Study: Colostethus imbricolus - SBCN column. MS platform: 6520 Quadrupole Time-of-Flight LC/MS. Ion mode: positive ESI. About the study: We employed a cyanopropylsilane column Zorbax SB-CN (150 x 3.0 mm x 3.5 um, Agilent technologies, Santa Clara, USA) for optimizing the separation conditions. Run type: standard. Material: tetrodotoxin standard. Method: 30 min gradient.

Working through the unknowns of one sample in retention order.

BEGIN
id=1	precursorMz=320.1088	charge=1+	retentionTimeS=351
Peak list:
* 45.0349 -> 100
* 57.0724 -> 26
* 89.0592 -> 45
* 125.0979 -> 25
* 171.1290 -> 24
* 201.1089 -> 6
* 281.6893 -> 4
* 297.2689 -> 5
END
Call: [M+H]+ of C11H17N3O8; best candidate, uncertain: Tetrodotoxin, N=C1NC(O)C2C3OC4(O)OC(C(O)C2(N1)C4O)C3(O)CO. A better scan would help confirm this.
Peak formulas, by exact mass: m/z 89.0592 C4H9O2+; m/z 45.0349 C2H5O+
Structure candidates for C11H17N3O8 [M+H]+, most likely first: Tetrodotoxin, N=C1NC(O)C2C3OC4(O)OC(C(O)C2(N1)C4O)C3(O)CO, p=63%; none of these, p=37%

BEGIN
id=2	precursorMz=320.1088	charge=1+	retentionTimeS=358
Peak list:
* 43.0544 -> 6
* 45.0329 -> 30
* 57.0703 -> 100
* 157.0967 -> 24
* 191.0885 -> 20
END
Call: [M+H]+ of C11H17N3O8; best candidate, uncertain: Tetrodotoxin, N=C1NC(O)C2C3OC4(O)OC(C(O)C2(N1)C4O)C3(O)CO. A better scan would help confirm this.
Peak formulas, by exact mass: m/z 157.0967 C7H13N2O2+; m/z 57.0703 C4H9+; m/z 45.0329 C2H5O+; m/z 43.0544 C3H7+
Structure candidates for C11H17N3O8 [M+H]+, most likely first: Tetrodotoxin, N=C1NC(O)C2C3OC4(O)OC(C(O)C2(N1)C4O)C3(O)CO, p=64%; none of these, p=36%

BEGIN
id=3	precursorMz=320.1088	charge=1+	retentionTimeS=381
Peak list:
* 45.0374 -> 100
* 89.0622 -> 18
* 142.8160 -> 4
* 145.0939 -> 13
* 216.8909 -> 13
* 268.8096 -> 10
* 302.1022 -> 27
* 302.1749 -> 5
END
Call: Ion formula probably C11H18N3O8+. Much of the strong signal is not assigned to this ion.
